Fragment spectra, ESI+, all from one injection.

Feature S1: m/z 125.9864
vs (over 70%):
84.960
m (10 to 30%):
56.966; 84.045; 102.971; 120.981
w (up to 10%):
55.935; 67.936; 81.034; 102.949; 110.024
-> Probably not a sample metabolite as such: calcium adduct ion, CaC3H4NO2+. Estimated probability 0.65. tR 36 s.

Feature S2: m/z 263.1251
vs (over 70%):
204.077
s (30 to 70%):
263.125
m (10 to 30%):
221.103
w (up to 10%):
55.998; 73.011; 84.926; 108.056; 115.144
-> Ion formula probably C13H20NaO4+. Another ion of the same compound would help confirm this. Estimated probability 0.65. tR 37 s.

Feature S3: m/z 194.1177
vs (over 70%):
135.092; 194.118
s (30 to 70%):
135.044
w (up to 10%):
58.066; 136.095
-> Losses from the precursor: C3H9N to 135.044. Ion formula probably C11H16NO2+. tR 38 s.

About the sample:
Sample origin: Rattus norvegicus
MS platform: Q Exactive
Material: feces
Sleep: sleep deprivation
Treatment: control diet
Extract: methanol-water methanol-water (1:1)
Latitude and longitude as deposited: 42.06 N, 87.67 W
Method: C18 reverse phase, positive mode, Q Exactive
Strain: Sprague Dawley
Time: time point 3
Study: ONR Primary - Stool and Plasma
